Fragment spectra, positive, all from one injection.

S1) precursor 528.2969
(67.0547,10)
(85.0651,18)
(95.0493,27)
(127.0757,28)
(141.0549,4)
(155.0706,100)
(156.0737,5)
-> Candidate ion formulas, none certain: C30H42NO7+ (score 0.80, explains 75%). Under C30H42NO7+: fragments: 155.0706 C8H11O3+, 141.0549 C7H9O3+, 127.0757 C7H11O2+, 95.0493 C6H7O+, 85.0651 C5H9O+, 67.0547 C5H7+. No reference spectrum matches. Eluted at 363 s.

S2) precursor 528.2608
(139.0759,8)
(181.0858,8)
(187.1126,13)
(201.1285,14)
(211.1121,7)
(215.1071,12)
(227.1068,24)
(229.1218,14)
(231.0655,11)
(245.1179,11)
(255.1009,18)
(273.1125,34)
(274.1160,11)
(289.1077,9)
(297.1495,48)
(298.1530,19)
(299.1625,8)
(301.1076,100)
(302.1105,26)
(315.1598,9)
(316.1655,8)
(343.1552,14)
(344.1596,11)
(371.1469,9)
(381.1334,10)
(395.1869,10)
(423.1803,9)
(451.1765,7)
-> Ion formula probably C29H38NO8+. A better scan would help confirm this. Confidence 0.70. Eluted at 367 s.
Fragment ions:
- 139.0759 = C8H11O2+
- 181.0858 = C10H13O3+
- 187.1126 = C13H15O+
- 201.1285 = C14H17O+
- 211.1121 = C15H15O+
- 215.1071 = C14H15O2+
- 227.1068 = C15H15O2+
- 231.0655 = C13H11O4+
- 245.1179 = C15H17O3+
- 273.1125 = C16H17O4+
- 289.1077 = C16H17O5+
- 297.1495 = C19H21O3+
- 301.1076 = C17H17O5+
- 315.1598 = C19H23O4+
- 343.1552 = C20H23O5+
- 381.1334 = C22H21O6+
- 395.1869 = C24H27O5+
- 423.1803 = C25H27O6+
- 451.1765 = C26H27O7+

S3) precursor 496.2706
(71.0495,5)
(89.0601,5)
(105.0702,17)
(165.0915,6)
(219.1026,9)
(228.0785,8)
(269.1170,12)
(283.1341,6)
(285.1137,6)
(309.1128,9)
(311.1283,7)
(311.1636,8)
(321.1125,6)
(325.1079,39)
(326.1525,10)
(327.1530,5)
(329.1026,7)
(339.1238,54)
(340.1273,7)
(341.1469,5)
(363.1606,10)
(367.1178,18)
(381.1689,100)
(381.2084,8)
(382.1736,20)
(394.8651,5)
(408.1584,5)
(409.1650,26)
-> Ion formula probably C29H38NO6+. Confidence 0.63. Eluted at 364 s.
Fragment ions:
- 71.0495 = C4H7O+
- 105.0702 = C8H9+
- 165.0915 = C10H13O2+
- 219.1026 = C13H15O3+
- 269.1170 = C17H17O3+
- 283.1341 = C18H19O3+
- 285.1137 = C17H17O4+
- 309.1128 = C19H17O4+
- 311.1283 = C19H19O4+
- 321.1125 = C20H17O4+
- 325.1079 = C19H17O5+
- 329.1026 = C18H17O6+
- 339.1238 = C20H19O5+
- 363.1606 = C23H23O4+
- 367.1178 = C21H19O6+
- 381.2084 = C24H29O4+
- 409.1650 = C24H25O6+
Chance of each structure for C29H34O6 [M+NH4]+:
- 1-O-methylisobractatin, COc1cc2c(c3c1C(=O)C1=CC4CC5C(C)(C)OC(CC=C(C)C)(C4=O)C15O3)C(C)(C)C(C)O2, p=0.10
- other, p=0.90

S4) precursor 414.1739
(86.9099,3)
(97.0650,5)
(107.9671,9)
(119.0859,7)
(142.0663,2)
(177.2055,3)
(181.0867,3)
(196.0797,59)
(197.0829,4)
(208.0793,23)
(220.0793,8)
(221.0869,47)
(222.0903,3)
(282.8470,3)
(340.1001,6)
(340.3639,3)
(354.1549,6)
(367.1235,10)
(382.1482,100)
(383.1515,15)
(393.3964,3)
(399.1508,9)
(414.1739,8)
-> Ion formula probably C23H28NO4S+. Confidence 0.55. Eluted at 365 s.
Fragment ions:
- 97.0650 = C6H9O+
- 119.0859 = C9H11+
- 196.0797 = C10H14NOS+
- 208.0793 = C11H14NOS+
- 220.0793 = C12H14NOS+
- 221.0869 = C12H15NOS+•
- 340.1001 = C19H18NO3S+
- 367.1235 = C21H21NO3S+•
- 382.1482 = C22H24NO3S+
- 414.1739 = precursor

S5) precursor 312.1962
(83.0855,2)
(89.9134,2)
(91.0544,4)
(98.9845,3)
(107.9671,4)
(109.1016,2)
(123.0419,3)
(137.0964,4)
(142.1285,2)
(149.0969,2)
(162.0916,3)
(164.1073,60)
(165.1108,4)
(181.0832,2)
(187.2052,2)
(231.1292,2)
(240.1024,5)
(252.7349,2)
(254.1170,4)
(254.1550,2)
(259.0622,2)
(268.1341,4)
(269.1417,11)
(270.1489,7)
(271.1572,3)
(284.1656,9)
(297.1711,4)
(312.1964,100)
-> Tentatively CC1=CC(=O)C(C(C)C)=CC1=Nc1cc(C(C)C)c(O)cc1C or a related isomer (C20H25NO2, [M+H]+). Confidence 0.51. Eluted at 368 s.
Fragment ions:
- 91.0544 = C7H7+
- 137.0964 = C9H13O+
- 149.0969 = C10H13O+
- 162.0916 = C10H12NO+
- 164.1073 = C10H14NO+
- 240.1024 = C15H14NO2+
- 268.1341 = C17H18NO2+
- 269.1417 = C17H19NO2+•
- 270.1489 = C17H20NO2+
- 284.1656 = C18H22NO2+
- 312.1964 = precursor
Chance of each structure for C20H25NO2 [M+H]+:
- CC1=CC(=O)C(C(C)C)=CC1=Nc1cc(C(C)C)c(O)cc1C, p=0.42
- CC1=C(C)C(=Nc2c(C)c(C)c(O)c(C)c2C)C(C)=C(C)C1=O, p=0.05
- other, p=0.53

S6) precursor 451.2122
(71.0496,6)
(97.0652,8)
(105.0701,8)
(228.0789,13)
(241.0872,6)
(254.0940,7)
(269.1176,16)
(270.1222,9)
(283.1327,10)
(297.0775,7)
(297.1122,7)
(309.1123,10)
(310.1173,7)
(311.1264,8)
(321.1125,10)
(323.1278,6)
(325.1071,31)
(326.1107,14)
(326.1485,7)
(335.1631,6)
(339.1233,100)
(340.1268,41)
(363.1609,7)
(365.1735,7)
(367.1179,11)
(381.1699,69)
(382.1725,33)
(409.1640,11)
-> Ion formula probably C27H31O6+. Confidence 0.52. Eluted at 365 s.
Fragment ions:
- 71.0496 = C4H7O+
- 97.0652 = C6H9O+
- 105.0701 = C8H9+
- 228.0789 = C14H12O3+•
- 241.0872 = C15H13O3+
- 269.1176 = C17H17O3+
- 283.1327 = C18H19O3+
- 297.0775 = C17H13O5+
- 297.1122 = C18H17O4+
- 309.1123 = C19H17O4+
- 321.1125 = C20H17O4+
- 323.1278 = C20H19O4+
- 325.1071 = C19H17O5+
- 339.1233 = C20H19O5+
- 363.1609 = C23H23O4+
- 367.1179 = C21H19O6+
- 381.1699 = C23H25O5+

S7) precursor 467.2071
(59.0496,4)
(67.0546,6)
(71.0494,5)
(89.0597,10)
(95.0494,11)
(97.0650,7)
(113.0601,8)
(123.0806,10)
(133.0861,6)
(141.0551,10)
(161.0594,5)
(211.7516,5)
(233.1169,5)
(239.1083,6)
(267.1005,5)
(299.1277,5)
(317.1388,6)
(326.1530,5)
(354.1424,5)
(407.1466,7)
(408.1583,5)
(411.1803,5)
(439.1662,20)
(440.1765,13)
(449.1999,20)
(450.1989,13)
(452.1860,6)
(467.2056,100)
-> Ion formula probably C27H31O7+. Confidence 0.53. Eluted at 367 s.
Fragment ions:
- 59.0496 = C3H7O+
- 67.0546 = C5H7+
- 71.0494 = C4H7O+
- 95.0494 = C6H7O+
- 97.0650 = C6H9O+
- 113.0601 = C6H9O2+
- 141.0551 = C7H9O3+
- 161.0594 = C10H9O2+
- 233.1169 = C14H17O3+
- 239.1083 = C16H15O2+
- 299.1277 = C18H19O4+
- 317.1388 = C18H21O5+
- 326.1530 = C20H22O4+•
- 408.1583 = C24H24O6+•
- 411.1803 = C24H27O6+
- 467.2056 = precursor

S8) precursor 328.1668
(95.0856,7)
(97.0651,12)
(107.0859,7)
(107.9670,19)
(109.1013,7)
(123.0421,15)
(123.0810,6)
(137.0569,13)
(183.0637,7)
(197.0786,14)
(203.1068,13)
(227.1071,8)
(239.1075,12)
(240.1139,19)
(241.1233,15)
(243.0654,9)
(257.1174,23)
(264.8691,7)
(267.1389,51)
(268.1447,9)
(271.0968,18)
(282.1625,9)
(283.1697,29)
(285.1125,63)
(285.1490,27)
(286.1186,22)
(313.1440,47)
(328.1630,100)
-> Losses from the precursor: CH2O2 to 282.1625. Candidate ion formulas, none certain: C18H22N3O3+ (score 0.59, explains 79%). The first would be C18H21N3O3 as [M+H]+. Under C18H22N3O3+: assigned ions: 257.1174 C16H17O3+, 241.1233 C16H17O2+, 240.1139 C14H14N3O+, 239.1075 C16H15O2+, 227.1071 C15H15O2+, 203.1068 C13H15O2+, 109.1013 C8H13+, 107.0859 C8H11+, 97.0651 C6H9O+, 95.0856 C7H11+. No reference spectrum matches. Eluted at 364 s.

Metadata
Sample origin: Homo sapiens
Acquired on: Q Exactive
Treatment: peroxymonosulfate bleaching
Method: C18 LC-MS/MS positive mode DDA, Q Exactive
Material: tooth crown (enamel and dentin)
Dataset: phase 3 300 human teeth samples
